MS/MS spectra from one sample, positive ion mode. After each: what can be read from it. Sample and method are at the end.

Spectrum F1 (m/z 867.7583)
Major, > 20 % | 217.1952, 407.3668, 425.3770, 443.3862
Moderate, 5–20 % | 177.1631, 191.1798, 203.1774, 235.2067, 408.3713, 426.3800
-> Ion formula probably C60H99O3+. This ion alone may not settle the call. Elutes at 765 s.
Peak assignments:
  m/z 443.3862 C30H51O2+
  m/z 425.3770 C30H49O+
  m/z 407.3668 C30H47+
  m/z 235.2067 C16H27O+
  m/z 217.1952 C16H25+
  m/z 191.1798 C14H23+
  m/z 177.1631 C13H21+

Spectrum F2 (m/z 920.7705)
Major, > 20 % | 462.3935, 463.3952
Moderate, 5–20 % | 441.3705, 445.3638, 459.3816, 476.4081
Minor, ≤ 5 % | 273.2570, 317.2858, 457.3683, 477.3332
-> Ion formula probably C59H102NO6+. Elutes at 751 s.
Peak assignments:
  m/z 476.4081 C30H54NO3+
  m/z 462.3935 C29H52NO3+
  m/z 459.3816 C30H51O3+
  m/z 441.3705 C30H49O2+

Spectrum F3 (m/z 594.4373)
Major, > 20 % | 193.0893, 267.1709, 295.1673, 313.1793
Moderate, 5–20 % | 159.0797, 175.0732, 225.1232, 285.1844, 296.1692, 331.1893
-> Composition C34H60NO7+; not identified further. Elutes at 751 s.

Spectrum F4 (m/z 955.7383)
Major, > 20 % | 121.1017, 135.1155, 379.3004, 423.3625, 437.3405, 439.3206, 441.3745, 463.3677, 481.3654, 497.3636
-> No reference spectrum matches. Formula: undetermined. Elutes at 762 s.

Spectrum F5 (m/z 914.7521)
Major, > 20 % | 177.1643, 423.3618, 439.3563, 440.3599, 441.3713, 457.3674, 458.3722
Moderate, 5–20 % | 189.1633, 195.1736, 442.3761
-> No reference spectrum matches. Formula: undetermined. Elutes at 770 s.

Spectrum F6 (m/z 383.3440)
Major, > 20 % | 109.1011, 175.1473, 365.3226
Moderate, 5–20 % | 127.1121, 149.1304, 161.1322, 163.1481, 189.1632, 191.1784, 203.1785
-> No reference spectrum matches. Candidate ion formulas, none certain: C26H43N2+ (score 0.10, explains 69%). Small ions: 127.1121 C8H15O+, 109.1011 C8H13+. Elutes at 750 s.

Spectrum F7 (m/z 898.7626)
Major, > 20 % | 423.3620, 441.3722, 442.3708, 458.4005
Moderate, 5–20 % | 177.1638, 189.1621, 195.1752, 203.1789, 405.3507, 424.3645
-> C60H100NO4+; most likely C30H48O2 as [2M+NH4]+. No structure assigned. This ion alone may not settle the call. Elutes at 762 s.
Peak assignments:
  m/z 458.4005 C30H52NO2+
  m/z 441.3722 C30H49O2+
  m/z 423.3620 C30H47O+
  m/z 405.3507 C30H45+
  m/z 203.1789 C15H23+
  m/z 195.1752 C13H23O+
  m/z 177.1638 C13H21+

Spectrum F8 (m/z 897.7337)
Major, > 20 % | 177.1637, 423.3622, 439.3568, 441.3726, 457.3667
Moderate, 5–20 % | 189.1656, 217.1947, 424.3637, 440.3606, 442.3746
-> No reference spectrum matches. Formula: undetermined. Elutes at 771 s.

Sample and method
Source given for the study: eudicotyledons
Acquired on: Maxis II q-TOF
Preparation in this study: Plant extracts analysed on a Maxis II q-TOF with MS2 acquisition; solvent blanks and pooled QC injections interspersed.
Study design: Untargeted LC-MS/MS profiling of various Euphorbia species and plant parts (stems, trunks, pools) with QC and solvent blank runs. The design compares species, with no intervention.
Dataset: Various plant parts
Tags: Euphorbia, LC-MS
Repository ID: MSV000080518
